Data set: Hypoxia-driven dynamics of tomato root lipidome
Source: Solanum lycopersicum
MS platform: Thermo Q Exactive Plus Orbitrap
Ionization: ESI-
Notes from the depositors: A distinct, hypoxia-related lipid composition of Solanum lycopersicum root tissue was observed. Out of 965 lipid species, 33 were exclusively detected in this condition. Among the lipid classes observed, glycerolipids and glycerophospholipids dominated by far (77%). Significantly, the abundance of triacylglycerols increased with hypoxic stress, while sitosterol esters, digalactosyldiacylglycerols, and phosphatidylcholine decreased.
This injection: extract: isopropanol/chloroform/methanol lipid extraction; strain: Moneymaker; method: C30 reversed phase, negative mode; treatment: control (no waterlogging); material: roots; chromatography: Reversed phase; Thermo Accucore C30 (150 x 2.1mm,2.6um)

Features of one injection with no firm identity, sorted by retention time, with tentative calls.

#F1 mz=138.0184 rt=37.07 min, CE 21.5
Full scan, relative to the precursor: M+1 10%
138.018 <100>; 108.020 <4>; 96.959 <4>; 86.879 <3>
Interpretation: Likely inorganic or metal-containing ion. This scan alone may not settle the call.

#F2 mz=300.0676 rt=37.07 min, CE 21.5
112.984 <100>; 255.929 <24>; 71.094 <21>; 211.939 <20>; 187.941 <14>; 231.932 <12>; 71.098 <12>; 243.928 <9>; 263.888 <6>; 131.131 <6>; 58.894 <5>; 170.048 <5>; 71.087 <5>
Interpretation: No confident match or formula. The spectrum may be mixed.

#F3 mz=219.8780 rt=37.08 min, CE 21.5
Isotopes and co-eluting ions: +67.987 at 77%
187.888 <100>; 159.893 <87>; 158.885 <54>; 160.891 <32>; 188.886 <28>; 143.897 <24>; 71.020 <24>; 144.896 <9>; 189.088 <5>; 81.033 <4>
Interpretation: Likely inorganic or metal-containing ion.

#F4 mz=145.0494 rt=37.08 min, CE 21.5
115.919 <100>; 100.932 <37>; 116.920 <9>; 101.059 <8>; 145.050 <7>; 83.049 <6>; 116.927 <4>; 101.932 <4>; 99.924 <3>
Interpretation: Likely inorganic or metal-containing ion. The spectrum may be mixed.

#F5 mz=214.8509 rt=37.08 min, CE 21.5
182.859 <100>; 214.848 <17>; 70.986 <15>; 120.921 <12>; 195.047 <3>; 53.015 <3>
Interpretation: Likely inorganic or metal-containing ion. This scan alone may not settle the call. The spectrum may be mixed.

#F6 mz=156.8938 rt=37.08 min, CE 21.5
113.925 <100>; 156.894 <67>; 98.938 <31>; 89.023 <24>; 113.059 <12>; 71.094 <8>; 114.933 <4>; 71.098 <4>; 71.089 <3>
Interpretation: Likely inorganic or metal-containing ion. The spectrum may be mixed.

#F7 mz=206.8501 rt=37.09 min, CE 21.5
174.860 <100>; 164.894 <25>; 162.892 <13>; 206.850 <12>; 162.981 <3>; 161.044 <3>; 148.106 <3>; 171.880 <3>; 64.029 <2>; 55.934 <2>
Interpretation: Likely inorganic or metal-containing ion.

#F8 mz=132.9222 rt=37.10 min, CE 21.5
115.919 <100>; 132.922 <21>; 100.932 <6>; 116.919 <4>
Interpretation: Likely inorganic or metal-containing ion. This scan alone may not settle the call.

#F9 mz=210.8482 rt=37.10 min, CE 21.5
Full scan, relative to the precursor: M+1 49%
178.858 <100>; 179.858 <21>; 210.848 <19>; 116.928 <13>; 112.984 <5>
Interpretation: Likely inorganic or metal-containing ion.

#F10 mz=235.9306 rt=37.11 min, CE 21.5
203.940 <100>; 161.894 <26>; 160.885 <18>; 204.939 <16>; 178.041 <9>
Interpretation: Likely inorganic or metal-containing ion. The spectrum may be mixed.

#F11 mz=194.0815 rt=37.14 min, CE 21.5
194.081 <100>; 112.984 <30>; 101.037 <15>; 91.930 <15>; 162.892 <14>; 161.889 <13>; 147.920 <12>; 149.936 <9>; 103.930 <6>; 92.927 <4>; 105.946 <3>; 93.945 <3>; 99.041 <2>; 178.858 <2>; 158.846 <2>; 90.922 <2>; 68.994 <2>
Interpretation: Likely inorganic or metal-containing ion. This scan alone may not settle the call. The spectrum may be mixed.

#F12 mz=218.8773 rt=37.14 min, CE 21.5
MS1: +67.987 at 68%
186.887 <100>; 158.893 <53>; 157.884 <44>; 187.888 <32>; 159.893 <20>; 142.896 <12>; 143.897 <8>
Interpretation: Likely inorganic or metal-containing ion.

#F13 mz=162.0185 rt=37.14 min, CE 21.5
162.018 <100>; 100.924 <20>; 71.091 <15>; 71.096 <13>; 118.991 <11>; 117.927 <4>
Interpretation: Likely inorganic or metal-containing ion. This scan alone may not settle the call.

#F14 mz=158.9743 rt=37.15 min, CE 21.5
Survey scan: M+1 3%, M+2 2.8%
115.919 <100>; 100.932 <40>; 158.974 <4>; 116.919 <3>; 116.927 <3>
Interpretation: Likely inorganic or metal-containing ion.

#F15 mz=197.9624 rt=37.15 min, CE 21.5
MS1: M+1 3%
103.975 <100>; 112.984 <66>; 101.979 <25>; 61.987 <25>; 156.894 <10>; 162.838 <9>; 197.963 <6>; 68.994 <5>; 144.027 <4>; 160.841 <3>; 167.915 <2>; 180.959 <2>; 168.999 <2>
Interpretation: Likely inorganic or metal-containing ion.

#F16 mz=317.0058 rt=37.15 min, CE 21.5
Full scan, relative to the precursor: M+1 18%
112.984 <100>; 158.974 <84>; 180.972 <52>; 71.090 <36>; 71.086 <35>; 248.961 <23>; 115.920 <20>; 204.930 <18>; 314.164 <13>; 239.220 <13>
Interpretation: Likely inorganic or metal-containing ion.

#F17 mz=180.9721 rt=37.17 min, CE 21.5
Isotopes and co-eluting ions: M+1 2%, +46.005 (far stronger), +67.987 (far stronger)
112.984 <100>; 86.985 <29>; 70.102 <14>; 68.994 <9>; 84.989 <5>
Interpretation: Likely inorganic or metal-containing ion.

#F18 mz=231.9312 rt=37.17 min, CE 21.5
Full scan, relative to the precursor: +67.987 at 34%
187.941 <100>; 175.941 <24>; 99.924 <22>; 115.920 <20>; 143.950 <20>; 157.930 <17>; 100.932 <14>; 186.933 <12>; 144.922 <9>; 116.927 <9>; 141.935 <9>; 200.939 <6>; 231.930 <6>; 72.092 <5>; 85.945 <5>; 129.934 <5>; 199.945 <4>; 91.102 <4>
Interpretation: Likely inorganic or metal-containing ion.

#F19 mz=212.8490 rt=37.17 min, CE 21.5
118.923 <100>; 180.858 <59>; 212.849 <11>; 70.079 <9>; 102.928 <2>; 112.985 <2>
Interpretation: Likely inorganic or metal-containing ion. The spectrum may be mixed.

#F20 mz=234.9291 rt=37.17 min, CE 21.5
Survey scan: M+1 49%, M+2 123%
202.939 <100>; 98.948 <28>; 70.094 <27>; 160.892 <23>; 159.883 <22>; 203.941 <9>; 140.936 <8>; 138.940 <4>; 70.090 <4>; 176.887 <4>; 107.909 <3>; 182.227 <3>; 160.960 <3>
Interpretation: Likely inorganic or metal-containing ion.

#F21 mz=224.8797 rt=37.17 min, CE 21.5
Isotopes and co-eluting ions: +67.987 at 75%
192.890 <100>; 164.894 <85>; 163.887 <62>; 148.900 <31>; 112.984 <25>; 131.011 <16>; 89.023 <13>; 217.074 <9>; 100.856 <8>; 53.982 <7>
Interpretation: Likely inorganic or metal-containing ion.

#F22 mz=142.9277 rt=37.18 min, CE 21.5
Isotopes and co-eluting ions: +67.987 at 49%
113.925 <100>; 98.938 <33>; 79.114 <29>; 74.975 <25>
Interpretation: Likely inorganic or metal-containing ion.

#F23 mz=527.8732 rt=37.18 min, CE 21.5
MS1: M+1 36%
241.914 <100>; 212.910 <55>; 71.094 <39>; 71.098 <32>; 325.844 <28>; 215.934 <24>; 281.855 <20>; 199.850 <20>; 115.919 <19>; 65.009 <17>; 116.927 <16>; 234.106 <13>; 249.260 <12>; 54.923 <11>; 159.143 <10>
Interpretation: Likely inorganic or metal-containing ion.

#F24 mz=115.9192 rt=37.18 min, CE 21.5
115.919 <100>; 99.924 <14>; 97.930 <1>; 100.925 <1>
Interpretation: Likely inorganic or metal-containing ion. This scan alone may not settle the call.

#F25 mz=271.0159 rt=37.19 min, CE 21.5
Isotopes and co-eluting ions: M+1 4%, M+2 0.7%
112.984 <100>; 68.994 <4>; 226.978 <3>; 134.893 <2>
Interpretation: Likely inorganic or metal-containing ion.
